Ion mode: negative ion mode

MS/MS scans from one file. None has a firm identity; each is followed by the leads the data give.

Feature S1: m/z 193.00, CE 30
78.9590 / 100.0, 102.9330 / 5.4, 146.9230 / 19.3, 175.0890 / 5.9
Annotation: Likely inorganic or metal-containing ion. (p = 0.80)

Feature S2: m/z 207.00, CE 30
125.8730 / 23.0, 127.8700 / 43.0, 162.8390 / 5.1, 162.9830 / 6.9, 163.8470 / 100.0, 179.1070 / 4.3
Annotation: Likely inorganic or metal-containing ion. (p = 0.80)

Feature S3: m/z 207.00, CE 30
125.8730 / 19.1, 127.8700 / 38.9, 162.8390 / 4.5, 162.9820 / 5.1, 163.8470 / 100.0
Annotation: Likely inorganic or metal-containing ion. (p = 0.80)

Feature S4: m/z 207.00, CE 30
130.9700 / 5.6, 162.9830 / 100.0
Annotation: Likely inorganic or metal-containing ion. (p = 0.65)

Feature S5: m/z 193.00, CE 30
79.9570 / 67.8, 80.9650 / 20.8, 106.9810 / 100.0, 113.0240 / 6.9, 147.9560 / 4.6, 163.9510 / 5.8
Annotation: Likely inorganic or metal-containing ion. (p = 0.80)

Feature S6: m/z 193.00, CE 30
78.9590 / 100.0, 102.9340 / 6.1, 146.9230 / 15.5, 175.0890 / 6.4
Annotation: Likely inorganic or metal-containing ion. (p = 0.80)

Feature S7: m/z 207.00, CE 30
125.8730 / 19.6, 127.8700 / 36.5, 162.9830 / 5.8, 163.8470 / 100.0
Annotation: Likely inorganic or metal-containing ion. (p = 0.80)

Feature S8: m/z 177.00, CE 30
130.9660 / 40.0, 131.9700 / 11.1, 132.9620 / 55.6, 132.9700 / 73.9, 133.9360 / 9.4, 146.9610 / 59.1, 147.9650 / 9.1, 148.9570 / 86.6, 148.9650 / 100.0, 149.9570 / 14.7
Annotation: Likely inorganic or metal-containing ion. (p = 0.80)

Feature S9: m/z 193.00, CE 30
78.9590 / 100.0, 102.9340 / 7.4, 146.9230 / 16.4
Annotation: Likely inorganic or metal-containing ion. (p = 0.80)

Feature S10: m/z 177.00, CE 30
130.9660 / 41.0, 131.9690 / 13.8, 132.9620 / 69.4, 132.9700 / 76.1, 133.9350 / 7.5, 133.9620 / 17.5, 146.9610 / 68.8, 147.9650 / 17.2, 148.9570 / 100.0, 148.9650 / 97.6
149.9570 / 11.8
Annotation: Likely inorganic or metal-containing ion. (p = 0.80)

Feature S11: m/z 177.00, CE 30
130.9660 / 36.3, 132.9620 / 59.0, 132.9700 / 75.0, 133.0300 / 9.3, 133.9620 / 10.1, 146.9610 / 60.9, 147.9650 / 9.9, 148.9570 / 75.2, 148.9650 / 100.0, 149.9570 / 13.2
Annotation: Likely inorganic or metal-containing ion. (p = 0.80)

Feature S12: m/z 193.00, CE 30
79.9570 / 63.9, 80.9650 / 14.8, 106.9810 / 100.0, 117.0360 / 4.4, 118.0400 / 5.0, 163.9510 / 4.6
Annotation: Likely inorganic or metal-containing ion. (p = 0.80)
